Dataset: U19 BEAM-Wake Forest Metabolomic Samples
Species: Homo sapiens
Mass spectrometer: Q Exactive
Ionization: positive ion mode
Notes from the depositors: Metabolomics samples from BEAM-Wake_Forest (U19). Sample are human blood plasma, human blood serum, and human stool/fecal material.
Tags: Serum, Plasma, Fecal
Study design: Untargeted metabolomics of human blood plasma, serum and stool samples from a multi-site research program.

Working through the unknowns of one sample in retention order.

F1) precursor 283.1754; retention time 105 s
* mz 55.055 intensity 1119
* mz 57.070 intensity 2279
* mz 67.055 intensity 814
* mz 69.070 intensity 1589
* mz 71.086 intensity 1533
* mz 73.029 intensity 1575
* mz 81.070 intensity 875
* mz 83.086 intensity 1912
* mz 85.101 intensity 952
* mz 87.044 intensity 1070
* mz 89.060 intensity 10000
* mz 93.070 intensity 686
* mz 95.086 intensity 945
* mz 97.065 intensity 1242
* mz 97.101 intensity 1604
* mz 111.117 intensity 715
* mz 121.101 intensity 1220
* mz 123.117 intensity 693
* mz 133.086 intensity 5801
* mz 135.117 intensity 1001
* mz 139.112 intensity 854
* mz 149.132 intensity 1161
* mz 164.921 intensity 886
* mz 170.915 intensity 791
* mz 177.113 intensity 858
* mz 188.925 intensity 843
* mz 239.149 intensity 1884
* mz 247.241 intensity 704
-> Fragments: 239.149 C10H23O6+, 133.086 C6H13O3+, 97.101 C7H13+, 89.060 C4H9O2+, 83.086 C6H11+, 57.070 C4H9+. Likely Hexaethylene glycol, OCCOCCOCCOCCOCCOCCO (C12H26O7, [M+H]+).
Candidates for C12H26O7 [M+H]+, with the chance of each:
- Hexaethylene glycol, OCCOCCOCCOCCOCCOCCO: 0.89
- something else: 0.11

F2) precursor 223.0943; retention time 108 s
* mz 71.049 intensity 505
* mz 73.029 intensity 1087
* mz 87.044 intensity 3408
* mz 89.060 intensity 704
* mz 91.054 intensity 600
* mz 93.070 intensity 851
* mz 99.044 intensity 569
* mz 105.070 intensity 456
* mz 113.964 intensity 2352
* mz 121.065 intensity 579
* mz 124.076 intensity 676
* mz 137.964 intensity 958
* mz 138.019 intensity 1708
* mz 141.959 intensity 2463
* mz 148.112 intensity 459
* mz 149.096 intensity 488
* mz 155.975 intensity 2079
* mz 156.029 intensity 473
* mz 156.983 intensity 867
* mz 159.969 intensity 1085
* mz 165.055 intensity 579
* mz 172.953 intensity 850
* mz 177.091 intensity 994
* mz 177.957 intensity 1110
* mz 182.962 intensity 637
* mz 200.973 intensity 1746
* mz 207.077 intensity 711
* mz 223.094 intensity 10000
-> Best ion formula, uncertain: C10H16NaO4+. A better scan would help confirm this.

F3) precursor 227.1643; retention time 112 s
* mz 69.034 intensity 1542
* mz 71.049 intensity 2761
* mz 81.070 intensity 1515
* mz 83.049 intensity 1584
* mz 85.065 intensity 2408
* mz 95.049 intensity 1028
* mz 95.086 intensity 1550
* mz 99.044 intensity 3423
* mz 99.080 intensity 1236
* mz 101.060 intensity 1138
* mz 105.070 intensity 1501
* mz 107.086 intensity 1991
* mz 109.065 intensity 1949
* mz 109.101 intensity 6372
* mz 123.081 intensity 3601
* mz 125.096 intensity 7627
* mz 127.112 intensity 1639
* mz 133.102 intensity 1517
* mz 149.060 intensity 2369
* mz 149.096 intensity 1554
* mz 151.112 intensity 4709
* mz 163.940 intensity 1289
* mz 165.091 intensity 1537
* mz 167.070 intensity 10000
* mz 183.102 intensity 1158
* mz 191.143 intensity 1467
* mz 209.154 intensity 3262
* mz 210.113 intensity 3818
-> Precursor loses H2O to 209.154, 2 H2O to 191.143. Fragments: 209.154 C13H21O2+, 151.112 C10H15O+, 125.096 C8H13O+, 123.081 C8H11O+, 109.101 C8H13+, 99.044 C5H7O2+. Likely formula C13H22O3 ([M+H]+, ion C13H23O3+).

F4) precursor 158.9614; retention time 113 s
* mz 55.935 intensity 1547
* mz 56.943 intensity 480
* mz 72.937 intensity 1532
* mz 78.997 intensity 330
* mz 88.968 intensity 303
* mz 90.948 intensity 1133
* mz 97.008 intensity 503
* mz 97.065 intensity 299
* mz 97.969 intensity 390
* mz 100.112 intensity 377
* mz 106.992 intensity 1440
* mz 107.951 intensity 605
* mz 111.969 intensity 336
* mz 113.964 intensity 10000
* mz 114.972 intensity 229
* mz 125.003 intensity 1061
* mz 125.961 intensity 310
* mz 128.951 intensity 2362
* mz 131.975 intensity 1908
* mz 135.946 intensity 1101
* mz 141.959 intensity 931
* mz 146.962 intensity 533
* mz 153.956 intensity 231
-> Reads as inorganic or metal-containing ion.

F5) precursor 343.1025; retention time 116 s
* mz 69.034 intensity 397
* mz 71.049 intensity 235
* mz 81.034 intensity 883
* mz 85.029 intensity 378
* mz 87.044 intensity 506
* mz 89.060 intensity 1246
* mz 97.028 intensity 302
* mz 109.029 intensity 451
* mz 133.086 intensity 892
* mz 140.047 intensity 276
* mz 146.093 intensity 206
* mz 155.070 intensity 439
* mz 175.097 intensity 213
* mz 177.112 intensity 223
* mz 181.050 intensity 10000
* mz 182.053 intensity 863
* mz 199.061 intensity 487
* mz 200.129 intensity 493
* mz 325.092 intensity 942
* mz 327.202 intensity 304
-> Precursor loses C6H10O5 to 181.050. Fragments: 325.092 C15H17O8+, 181.050 C9H9O4+, 89.060 C4H9O2+. Tentatively COc1cc(C(=O)OCC2OC(O)C(O)C(O)C2O)cc(OC)c1O or a related isomer (C15H20O10, [M+H-H2O]+).
Candidates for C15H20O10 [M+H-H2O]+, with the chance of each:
- COc1cc(C(=O)OCC2OC(O)C(O)C(O)C2O)cc(OC)c1O: 0.38
- Benzoic acid + 1O, 2MeO, O-Hex, COc1cc(C(=O)OC2OC(CO)C(O)C(O)C2O)cc(OC)c1O: 0.09
- something else: 0.53

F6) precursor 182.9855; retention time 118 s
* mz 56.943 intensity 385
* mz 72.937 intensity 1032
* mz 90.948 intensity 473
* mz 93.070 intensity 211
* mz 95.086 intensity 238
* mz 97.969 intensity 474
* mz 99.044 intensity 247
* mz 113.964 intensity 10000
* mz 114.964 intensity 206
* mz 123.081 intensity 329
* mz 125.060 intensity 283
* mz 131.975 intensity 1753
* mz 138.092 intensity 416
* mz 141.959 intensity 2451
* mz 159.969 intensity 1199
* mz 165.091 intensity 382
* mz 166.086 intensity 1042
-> Reads as inorganic or metal-containing ion.

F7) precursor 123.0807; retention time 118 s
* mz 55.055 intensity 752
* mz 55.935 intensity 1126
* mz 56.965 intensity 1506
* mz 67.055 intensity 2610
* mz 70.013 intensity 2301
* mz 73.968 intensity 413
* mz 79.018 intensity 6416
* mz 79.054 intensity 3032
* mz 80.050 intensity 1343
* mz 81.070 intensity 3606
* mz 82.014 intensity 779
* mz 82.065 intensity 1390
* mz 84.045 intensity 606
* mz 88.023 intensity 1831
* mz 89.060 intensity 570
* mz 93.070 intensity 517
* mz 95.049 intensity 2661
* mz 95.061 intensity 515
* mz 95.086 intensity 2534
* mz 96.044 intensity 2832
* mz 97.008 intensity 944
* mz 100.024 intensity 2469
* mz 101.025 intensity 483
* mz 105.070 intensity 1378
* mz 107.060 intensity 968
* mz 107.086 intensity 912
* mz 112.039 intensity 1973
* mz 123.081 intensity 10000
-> Precursor loses H2O to 105.070, CO to 95.086, C2H4 to 95.049, C2H2O to 81.070. Peaks explained: 95.049 C6H7O+, 81.070 C6H9+, 79.054 C6H7+, 79.018 C5H3O+. Likely formula C8H10O ([M+H]+, ion C8H11O+).
Candidates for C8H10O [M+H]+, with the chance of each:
- 1-Phenylethanol, CC(O)c1ccccc1: 0.12
- 2-Phenylethanol, OCCc1ccccc1: 0.05
- 2-Methylbenzyl alcohol, Cc1ccccc1CO: 0.05
- something else: 0.78

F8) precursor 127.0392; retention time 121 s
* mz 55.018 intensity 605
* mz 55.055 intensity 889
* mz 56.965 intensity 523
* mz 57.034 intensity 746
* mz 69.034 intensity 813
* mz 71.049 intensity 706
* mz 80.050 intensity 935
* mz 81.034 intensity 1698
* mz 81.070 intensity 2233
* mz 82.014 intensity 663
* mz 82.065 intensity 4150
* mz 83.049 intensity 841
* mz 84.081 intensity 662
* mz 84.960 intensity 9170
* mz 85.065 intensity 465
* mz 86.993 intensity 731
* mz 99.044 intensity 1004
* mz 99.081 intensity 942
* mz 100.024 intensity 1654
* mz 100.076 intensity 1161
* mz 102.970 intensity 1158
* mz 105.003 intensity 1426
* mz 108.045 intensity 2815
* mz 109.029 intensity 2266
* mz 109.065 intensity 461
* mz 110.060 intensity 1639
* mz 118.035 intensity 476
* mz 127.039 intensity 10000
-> Precursor loses H2O to 109.029, CO to 99.044, CH2O2 to 81.034. Best ion formula, uncertain: C6H7O3+. A better scan would help confirm this. Much of the strong signal is not assigned to this ion.

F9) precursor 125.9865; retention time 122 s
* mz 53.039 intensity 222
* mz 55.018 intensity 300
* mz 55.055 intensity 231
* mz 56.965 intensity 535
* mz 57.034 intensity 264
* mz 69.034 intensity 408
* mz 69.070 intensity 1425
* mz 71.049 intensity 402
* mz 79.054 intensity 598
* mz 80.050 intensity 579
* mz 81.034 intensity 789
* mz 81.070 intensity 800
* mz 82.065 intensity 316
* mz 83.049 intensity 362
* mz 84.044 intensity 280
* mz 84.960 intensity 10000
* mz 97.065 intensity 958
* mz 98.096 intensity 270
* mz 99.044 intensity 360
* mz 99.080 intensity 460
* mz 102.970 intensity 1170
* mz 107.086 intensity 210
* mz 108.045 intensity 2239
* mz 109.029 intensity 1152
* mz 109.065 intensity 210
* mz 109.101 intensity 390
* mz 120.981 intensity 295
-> Probably not a sample metabolite as such: calcium adduct ion, CaC3H4NO2+.

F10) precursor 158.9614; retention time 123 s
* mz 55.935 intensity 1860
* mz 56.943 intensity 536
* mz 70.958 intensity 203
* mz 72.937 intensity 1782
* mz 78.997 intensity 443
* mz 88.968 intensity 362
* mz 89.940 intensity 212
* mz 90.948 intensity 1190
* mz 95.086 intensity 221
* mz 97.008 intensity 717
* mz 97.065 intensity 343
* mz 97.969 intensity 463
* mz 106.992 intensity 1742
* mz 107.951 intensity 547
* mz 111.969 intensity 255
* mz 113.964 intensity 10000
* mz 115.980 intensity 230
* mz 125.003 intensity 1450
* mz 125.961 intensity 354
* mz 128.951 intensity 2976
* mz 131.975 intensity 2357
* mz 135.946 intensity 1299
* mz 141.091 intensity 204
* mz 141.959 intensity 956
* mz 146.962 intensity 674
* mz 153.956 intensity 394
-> Reads as inorganic or metal-containing ion.

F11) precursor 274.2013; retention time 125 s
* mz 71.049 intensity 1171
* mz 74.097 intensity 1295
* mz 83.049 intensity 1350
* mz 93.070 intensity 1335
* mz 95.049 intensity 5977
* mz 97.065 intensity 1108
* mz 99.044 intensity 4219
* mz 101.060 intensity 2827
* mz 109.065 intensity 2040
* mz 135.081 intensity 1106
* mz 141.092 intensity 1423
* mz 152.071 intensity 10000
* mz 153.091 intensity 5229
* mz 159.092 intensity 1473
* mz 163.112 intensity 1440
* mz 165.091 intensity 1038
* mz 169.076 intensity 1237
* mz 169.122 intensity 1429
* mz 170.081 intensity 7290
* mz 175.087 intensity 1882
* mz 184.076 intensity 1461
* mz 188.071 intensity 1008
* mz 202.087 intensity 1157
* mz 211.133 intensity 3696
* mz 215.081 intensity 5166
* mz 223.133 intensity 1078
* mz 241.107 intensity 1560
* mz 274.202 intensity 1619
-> Best ion formula, uncertain: C14H28NO4+. A better scan would help confirm this. Much of the strong signal is not assigned to this ion.

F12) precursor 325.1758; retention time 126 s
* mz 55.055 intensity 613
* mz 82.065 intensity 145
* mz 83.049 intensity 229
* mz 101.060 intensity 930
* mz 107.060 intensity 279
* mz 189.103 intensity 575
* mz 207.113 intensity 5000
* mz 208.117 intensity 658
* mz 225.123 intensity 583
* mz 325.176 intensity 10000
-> Best ion formula, uncertain: C16H25N2O5+. Another ion of the same compound would help confirm this.

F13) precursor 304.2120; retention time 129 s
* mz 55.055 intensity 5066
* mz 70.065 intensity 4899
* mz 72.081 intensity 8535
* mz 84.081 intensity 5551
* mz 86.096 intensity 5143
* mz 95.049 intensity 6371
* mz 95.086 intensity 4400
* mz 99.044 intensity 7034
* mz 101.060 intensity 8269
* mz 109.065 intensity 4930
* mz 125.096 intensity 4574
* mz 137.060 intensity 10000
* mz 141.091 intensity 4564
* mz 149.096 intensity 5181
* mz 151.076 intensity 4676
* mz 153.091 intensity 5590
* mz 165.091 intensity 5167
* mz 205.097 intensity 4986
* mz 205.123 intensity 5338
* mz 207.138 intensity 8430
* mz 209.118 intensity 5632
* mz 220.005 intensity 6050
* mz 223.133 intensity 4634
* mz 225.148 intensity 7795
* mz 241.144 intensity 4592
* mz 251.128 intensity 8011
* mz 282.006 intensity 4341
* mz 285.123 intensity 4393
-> Fragments: 225.148 C13H21O3+, 207.138 C13H19O2+, 137.060 C8H9O2+, 101.060 C5H9O2+, 99.044 C5H7O2+, 72.081 C4H10N+. Best ion formula, uncertain: C15H30NO5+.

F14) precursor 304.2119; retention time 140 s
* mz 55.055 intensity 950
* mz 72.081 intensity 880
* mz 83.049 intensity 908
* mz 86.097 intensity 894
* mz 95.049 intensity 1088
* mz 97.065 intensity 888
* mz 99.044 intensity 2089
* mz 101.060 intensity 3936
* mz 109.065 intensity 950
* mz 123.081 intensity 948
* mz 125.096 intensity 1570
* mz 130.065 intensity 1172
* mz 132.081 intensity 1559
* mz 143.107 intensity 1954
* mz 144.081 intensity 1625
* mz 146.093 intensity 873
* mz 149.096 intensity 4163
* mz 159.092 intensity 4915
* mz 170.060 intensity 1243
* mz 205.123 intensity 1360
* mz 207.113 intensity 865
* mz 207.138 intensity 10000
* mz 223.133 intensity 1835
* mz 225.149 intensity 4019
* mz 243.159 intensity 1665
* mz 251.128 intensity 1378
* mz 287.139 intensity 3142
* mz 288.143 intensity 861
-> Likely the lipid CAR 8:0;O (C15H29NO5, [M+H]+). A better scan would help confirm this.

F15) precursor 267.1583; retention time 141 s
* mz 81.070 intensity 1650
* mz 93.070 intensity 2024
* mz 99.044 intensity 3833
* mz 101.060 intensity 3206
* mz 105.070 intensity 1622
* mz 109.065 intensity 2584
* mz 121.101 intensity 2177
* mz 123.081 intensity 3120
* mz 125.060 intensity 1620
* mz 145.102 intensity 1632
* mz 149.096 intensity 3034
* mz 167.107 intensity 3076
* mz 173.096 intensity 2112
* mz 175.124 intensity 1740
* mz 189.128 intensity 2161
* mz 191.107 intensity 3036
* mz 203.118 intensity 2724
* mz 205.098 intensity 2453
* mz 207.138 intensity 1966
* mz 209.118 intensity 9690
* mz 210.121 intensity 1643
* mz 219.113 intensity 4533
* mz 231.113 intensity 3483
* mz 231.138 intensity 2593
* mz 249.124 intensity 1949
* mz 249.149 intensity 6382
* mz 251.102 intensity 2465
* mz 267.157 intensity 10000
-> Precursor loses H2O to 249.149, 2 H2O to 231.138, C2H4O2 to 207.138, C6H10O4 to 121.101. Small ions: 149.096 C10H13O+, 123.081 C8H11O+, 109.065 C7H9O+, 101.060 C5H9O2+, 99.044 C5H7O2+.

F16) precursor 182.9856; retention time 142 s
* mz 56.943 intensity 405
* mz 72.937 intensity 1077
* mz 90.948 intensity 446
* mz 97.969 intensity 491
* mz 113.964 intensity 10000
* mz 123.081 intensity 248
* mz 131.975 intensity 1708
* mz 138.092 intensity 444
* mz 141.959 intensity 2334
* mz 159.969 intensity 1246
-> Reads as inorganic or metal-containing ion.

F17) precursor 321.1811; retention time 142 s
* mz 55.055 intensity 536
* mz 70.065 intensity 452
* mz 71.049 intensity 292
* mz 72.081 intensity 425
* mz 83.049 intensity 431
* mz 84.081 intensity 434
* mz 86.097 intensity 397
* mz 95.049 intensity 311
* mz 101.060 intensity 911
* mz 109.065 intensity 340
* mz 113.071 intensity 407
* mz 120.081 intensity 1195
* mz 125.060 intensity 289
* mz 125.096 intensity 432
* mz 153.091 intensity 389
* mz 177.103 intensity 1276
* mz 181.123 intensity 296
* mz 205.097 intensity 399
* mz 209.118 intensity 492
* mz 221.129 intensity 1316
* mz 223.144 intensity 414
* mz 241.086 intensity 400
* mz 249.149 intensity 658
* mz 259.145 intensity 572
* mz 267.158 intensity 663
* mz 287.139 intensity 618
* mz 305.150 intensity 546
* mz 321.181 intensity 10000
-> Formula candidates: C17H25N2O4+ 0.55. If C17H25N2O4+: fragments: 221.129 C12H17N2O2+, 177.103 C10H13N2O+, 120.081 C8H10N+, 101.060 C5H9O2+.

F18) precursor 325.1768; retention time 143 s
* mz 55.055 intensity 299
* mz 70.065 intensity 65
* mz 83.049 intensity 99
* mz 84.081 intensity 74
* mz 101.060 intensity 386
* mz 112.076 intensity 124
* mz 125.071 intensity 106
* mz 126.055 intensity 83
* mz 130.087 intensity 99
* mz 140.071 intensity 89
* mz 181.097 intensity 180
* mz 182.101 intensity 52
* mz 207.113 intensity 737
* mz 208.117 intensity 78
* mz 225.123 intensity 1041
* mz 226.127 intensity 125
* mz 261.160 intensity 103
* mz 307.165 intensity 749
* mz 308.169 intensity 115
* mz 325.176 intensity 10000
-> Precursor loses H2O to 307.165. Fragment formulas: 307.165 C16H23N2O4+, 225.123 C11H17N2O3+. Best ion formula, uncertain: C16H25N2O5+.

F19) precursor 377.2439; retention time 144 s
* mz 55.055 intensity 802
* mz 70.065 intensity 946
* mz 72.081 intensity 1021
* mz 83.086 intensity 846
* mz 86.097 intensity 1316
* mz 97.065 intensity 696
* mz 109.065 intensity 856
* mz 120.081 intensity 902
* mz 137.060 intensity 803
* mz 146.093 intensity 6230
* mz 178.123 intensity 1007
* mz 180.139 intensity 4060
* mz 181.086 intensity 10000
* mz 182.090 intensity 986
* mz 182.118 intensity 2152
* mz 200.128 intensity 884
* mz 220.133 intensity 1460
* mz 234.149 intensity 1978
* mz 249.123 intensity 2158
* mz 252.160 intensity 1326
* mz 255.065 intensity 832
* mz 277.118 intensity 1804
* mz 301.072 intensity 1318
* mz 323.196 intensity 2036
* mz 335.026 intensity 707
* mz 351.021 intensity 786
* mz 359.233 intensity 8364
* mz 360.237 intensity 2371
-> Precursor loses H2O to 359.233. Small ions: 146.093 C5H12N3O2+, 120.081 C8H10N+, 86.097 C5H12N+, 72.081 C4H10N+, 70.065 C4H8N+.
